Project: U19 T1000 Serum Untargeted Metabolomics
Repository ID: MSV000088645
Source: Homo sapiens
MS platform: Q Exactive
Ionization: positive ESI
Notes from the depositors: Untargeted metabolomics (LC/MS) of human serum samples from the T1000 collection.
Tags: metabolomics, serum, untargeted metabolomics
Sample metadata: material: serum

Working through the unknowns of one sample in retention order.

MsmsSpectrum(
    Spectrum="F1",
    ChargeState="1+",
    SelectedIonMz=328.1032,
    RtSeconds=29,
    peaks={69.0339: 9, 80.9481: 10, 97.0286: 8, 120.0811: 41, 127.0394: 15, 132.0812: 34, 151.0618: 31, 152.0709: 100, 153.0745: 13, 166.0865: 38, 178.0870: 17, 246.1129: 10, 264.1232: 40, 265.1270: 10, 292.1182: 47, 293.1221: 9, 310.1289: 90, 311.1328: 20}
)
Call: [M+H]+ of C14H17NO8; a weak lead is Acetaminophen glucuronide, CC(=O)Nc1ccc(OC2OC(C(=O)O)C(O)C(O)C2O)cc1 or something close to it. Estimated probability 0.58.
Possible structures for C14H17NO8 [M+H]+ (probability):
- Acetaminophen glucuronide, CC(=O)Nc1ccc(OC2OC(C(=O)O)C(O)C(O)C2O)cc1 (58%)
- CC(=O)Nc1ccc(OC(=O)C2OC(O)C(O)C(O)C2O)cc1 (3%)
- something else (39%)
Assigned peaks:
- 69.0339 C4H5O+
- 97.0286 C5H5O2+
- 120.0811 C8H10N+
- 127.0394 C6H7O3+
- 132.0812 C9H10N+ (C5H8O8 lost)
- 152.0709 C8H10NO2+ (C6H8O6 lost)
- 166.0865 C9H12NO2+ (C5H6O6 lost)
- 178.0870 C10H12NO2+ (C4H6O6 lost)

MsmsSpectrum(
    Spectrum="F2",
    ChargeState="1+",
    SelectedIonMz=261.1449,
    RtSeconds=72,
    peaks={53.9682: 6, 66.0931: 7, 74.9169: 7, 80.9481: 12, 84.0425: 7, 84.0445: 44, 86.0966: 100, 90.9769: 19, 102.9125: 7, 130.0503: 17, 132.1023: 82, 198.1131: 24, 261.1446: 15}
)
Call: [M+H]+ of C11H20N2O5; a weak lead is gamma-Glutamylleucine, CC(C)CC(NC(=O)CCC(N)C(=O)O)C(=O)O or something close to it. Likely class: Carboxylic acids and derivatives. Estimated probability 0.54.
Possible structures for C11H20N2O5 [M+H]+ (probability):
- gamma-Glutamylleucine, CC(C)CC(NC(=O)CCC(N)C(=O)O)C(=O)O (54%)
- gamma-Glu-Ile, CCC(C)C(NC(=O)CCC(N)C(=O)O)C(=O)O (15%)
- 2-[[(4S)-4-amino-4-carboxybutanoyl]amino]hexanoic acid, CCCCC(NC(=O)CCC(N)C(=O)O)C(=O)O (8%)
- something else (23%)
Assigned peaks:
- 84.0445 C4H6NO+ (C7H15NO4 lost)
- 86.0966 C5H12N+ (C6H9NO5 lost)
- 130.0503 C5H8NO3+ (C6H13NO2 lost)
- 132.1023 C6H14NO2+ (C5H7NO3 lost)
- 198.1131 C10H16NO3+ (CH5NO2 lost)
- 261.1446 C11H21N2O5+ precursor

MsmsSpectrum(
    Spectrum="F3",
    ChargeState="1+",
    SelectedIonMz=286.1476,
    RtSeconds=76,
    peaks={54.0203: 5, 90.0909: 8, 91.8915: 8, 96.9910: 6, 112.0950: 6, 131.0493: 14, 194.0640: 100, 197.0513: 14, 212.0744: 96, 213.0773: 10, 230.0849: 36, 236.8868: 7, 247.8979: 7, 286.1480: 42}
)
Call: C14H24NO3S+; most likely C14H23NO3S as [M+H]+. No structure assigned. Estimated probability 0.83.
Assigned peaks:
- 90.0909 C4H12NO+ (C10H12O2S lost)
- 131.0493 C9H7O+ (C5H17NO2S lost)
- 197.0513 C9H11NO2S+•
- 212.0744 C10H14NO2S+ (C4H10O lost)
- 230.0849 C10H16NO3S+ (C4H8 lost)
- 286.1480 C14H24NO3S+ precursor

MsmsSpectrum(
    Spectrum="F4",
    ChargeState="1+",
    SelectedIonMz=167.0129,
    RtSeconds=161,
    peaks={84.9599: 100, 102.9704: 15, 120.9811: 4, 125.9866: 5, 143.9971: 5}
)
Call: Reads as calcium adduct ion (CaC5H7N2O2+). Estimated probability 0.89.

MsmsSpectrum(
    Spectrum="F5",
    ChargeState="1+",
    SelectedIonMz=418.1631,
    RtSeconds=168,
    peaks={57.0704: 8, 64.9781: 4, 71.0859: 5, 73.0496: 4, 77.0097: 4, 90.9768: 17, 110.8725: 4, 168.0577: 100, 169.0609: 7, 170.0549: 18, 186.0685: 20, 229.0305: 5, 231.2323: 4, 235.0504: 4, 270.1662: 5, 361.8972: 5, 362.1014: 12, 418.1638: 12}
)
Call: [M+H]+ of C19H28ClNO7; probably CC(NC(C)(C)C)C(OC1OC(C(=O)O)C(O)C(O)C1O)c1cccc(Cl)c1 or a near isomer. Estimated probability 0.71.
Possible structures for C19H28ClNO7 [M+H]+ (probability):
- CC(NC(C)(C)C)C(OC1OC(C(=O)O)C(O)C(O)C1O)c1cccc(Cl)c1 (71%)
- CC(C(O)c1cccc(Cl)c1)N(C1OC(C(=O)O)C(O)C(O)C1O)C(C)(C)C (5%)
- something else (24%)
Assigned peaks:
- 57.0704 C4H9+
- 64.9781 CH2ClO+
- 71.0859 C5H11+
- 168.0577 C9H11ClN+
- 186.0685 C9H13ClNO+
- 362.1014 C15H21ClNO7+ (C4H8 lost)
- 418.1638 C19H29ClNO7+ precursor

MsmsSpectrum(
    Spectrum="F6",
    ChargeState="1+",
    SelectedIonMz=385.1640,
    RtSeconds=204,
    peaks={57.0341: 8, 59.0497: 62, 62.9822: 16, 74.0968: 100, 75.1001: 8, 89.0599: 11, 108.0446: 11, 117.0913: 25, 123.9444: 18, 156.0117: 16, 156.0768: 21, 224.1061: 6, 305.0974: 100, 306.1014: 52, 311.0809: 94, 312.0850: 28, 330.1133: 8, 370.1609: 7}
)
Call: By mass alone: 156.0768 C6H10N3O2+, 117.0913 C6H13O2+, 108.0446 C6H6NO+, 89.0599 C4H9O2+, 74.0968 C4H12N+, 59.0497 C3H7O+, 57.0341 C3H5O+.

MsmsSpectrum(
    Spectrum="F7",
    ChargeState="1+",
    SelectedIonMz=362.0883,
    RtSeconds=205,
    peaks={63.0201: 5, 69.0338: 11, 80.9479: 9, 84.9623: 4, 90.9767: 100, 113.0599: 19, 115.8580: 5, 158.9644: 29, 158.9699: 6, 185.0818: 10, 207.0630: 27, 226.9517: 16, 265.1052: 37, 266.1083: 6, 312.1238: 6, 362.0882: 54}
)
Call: [M+Na]+ of C12H21NO8S; a weak lead is topiramate, CC1(C)OC2COC3(COS(N)(=O)=O)OC(C)(C)OC3C2O1 or something close to it.

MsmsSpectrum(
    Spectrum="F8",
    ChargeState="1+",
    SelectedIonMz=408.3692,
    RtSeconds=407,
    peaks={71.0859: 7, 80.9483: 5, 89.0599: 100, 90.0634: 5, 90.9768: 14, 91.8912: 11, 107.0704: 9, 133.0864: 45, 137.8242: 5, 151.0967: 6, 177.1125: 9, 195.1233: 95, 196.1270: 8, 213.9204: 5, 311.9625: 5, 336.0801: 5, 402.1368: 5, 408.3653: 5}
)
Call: [M+NH4]+ of C22H46O5; a weak lead is 2-[2-[2-(2-tetradecoxyethoxy)ethoxy]ethoxy]ethanol, CCCCCCCCCCCCCCOCCOCCOCCOCCO or something close to it. Likely class: Organooxygen compounds. Estimated probability 0.62.
Possible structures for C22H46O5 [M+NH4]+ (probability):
- 2-[2-[2-(2-tetradecoxyethoxy)ethoxy]ethoxy]ethanol, CCCCCCCCCCCCCCOCCOCCOCCOCCO (62%)
- something else (38%)
Assigned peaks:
- 71.0859 C5H11+
- 107.0704 C4H11O3+
- 151.0967 C6H15O4+
- 195.1233 C8H19O5+
- 408.3653 C22H50NO5+ precursor

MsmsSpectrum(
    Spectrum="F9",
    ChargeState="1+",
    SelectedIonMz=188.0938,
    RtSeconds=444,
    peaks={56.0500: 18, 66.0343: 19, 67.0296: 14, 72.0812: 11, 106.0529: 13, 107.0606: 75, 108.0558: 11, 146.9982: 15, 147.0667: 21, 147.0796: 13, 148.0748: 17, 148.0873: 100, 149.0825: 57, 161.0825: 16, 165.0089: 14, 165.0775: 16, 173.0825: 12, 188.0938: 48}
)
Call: Ion formula probably C9H10N5+. This spectrum alone may not be enough to confirm it. Estimated probability 0.82.
Assigned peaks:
- 56.0500 C3H6N+ (C6H4N4 lost)
- 66.0343 C4H4N+ (C5H6N4 lost)
- 67.0296 C3H3N2+ (C6H7N3 lost)
- 106.0529 C6H6N2+•
- 107.0606 C6H7N2+ (C3H3N3 lost)
- 108.0558 C5H6N3+ (C4H4N2 lost)
- 147.0667 C7H7N4+ (C2H3N lost)
- 147.0796 C8H9N3+•
- 148.0748 C7H8N4+•
- 148.0873 C8H10N3+ (CN2 lost)
- 149.0825 C7H9N4+ (C2HN lost)
- 161.0825 C8H9N4+ (HCN lost)
- 188.0938 C9H10N5+ precursor

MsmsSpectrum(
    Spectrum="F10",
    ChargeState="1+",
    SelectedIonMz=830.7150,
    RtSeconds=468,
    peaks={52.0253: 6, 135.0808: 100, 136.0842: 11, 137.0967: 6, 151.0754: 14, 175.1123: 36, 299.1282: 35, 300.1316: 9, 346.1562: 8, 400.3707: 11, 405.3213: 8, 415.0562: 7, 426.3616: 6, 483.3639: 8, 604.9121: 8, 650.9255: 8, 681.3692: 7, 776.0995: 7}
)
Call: By mass alone: 137.0967 C9H13O+, 135.0808 C9H11O+.

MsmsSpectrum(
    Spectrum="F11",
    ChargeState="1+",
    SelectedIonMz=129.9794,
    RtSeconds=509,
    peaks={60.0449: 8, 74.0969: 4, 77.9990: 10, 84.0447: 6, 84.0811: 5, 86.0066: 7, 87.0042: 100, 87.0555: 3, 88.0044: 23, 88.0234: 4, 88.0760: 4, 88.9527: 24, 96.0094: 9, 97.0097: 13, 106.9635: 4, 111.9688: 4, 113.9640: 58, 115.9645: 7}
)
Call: Not annotated.
